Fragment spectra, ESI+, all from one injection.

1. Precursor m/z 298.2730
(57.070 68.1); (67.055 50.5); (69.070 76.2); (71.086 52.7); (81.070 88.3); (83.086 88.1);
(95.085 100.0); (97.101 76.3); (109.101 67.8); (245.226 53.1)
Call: Best ion formula, uncertain: C18H36NO2+. Estimated probability 0.80. RT = 5.4 min.
Peak assignments: 57.070: C4H9+ | 67.055: C5H7+ | 69.070: C5H9+ | 71.086: C5H11+ | 81.070: C6H9+ | 83.086: C6H11+ | 95.085: C7H11+ | 97.101: C7H13+ | 109.101: C8H13+ | 245.226: C18H29+

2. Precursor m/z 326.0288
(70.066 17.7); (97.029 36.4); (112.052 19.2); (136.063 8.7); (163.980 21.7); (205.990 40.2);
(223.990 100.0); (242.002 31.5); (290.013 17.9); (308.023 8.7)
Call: Reads as metal adduct ion. Estimated probability 0.53. RT = 0.9 min

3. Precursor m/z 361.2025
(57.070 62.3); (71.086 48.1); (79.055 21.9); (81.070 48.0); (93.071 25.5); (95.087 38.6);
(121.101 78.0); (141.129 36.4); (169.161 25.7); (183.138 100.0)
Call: Best ion formula, uncertain: C21H29O5+. Estimated probability 0.66. RT = 4.3 min.
Peak assignments: 57.070: C4H9+ | 71.086: C5H11+ | 79.055: C6H7+ | 81.070: C6H9+ | 93.071: C7H9+ | 95.087: C7H11+ | 121.101: C9H13+ | 183.138: C11H19O2+

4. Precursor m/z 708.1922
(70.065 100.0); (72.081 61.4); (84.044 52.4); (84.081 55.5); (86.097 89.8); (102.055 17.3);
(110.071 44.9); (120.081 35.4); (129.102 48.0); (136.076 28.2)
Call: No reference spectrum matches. Formula: undetermined. Low-mass fragments fit 120.081 C8H10N+, 102.055 C4H8NO2+, 86.097 C5H12N+, 84.081 C5H10N+, 84.044 C4H6NO+, 72.081 C4H10N+, 70.065 C4H8N+. RT = 3.9 min

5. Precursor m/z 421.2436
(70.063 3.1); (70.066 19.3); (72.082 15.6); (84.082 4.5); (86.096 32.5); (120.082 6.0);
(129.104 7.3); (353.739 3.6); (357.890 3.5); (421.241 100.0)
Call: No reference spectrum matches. Formula: undetermined. Low-mass fragments fit 86.096 C5H12N+, 84.082 C5H10N+, 72.082 C4H10N+, 70.066 C4H8N+. RT = 2.5 min

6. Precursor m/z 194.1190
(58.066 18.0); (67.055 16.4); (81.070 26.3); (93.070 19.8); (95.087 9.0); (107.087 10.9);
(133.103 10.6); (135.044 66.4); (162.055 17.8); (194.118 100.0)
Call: Best ion formula, uncertain: C11H16NO2+. This scan alone may not settle the call. Estimated probability 0.88. RT = 3.9 min.
Peak assignments: 58.066: C3H8N+ | 67.055: C5H7+ | 81.070: C6H9+ | 93.070: C7H9+ | 95.087: C7H11+ | 135.044: C8H7O2+ | 194.118: C11H16NO2+ (precursor)

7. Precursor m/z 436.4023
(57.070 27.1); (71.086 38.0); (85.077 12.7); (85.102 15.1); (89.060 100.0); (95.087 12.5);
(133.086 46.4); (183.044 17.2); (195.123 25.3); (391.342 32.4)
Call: Tentatively 2-[2-[2-(2-hexadecoxyethoxy)ethoxy]ethoxy]ethanol, CCCCCCCCCCCCCCCCOCCOCCOCCOCCO or a related isomer (C24H50O5, [M+NH4]+). Estimated probability 0.63. RT = 5.8 min.
Possible structures for C24H50O5 [M+NH4]+ (probability): 2-[2-[2-(2-hexadecoxyethoxy)ethoxy]ethoxy]ethanol, CCCCCCCCCCCCCCCCOCCOCCOCCOCCO: 0.63 | not listed: 0.37
Peak assignments: 57.070: C4H9+ | 71.086: C5H11+ | 85.102: C6H13+ | 95.087: C7H11+ | 195.123: C8H19O5+ | 391.342: C22H47O5+

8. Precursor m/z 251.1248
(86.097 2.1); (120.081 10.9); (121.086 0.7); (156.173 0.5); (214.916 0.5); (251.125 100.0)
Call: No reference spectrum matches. Candidate ion formulas, none certain: C9H19N2O6+, score 0.09. Low-mass fragments fit 86.097 C5H12N+. RT = 1.9 min

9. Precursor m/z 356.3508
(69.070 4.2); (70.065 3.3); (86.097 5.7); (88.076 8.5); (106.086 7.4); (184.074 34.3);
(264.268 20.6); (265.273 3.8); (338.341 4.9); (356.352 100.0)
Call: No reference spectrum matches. Formula: undetermined. Precursor loses H2O to 338.341. Low-mass fragments fit 106.086 C4H12NO2+, 88.076 C4H10NO+, 86.097 C5H12N+, 70.065 C4H8N+, 69.070 C5H9+. RT = 5.2 min

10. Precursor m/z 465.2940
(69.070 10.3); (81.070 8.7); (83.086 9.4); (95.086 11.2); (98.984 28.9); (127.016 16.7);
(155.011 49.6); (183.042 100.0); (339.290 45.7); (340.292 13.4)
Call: Tentatively CCCCCCCCC=CCCCCCCCC(=O)OCC(O)COP(=O)(O)OCC or a related isomer (C23H45O7P, [M+H]+). Estimated probability 0.52. RT = 6.9 min.
Possible structures for C23H45O7P [M+H]+ (probability): CCCCCCCCC=CCCCCCCCC(=O)OCC(O)COP(=O)(O)OCC: 0.43 | CCCCCCCCC=CCCCCCCCC(=O)OCC(O)COP(=O)(OC)OC: 0.09 | not listed: 0.48
Peak assignments: 69.070: C5H9+ | 81.070: C6H9+ | 83.086: C6H11+ | 95.086: C7H11+ | 98.984: H4O4P+ | 127.016: C2H8O4P+ | 155.011: C3H8O5P+ | 183.042: C5H12O5P+ | 339.290: C21H39O3+

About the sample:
Sample origin: Mus musculus
MS platform: Q-Exactive
Preparation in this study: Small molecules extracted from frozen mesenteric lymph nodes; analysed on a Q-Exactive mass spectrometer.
Sample metadata: latitude and longitude as deposited: 32.84 N, 117.26 W; medium: high-fat diet; time: 4 weeks; treatment: IHH exposure in chamber; material: mesenteric lymph node; genotype: LDLR knockout
Title: Mouse Mesenteric Lymph Node Metabolites
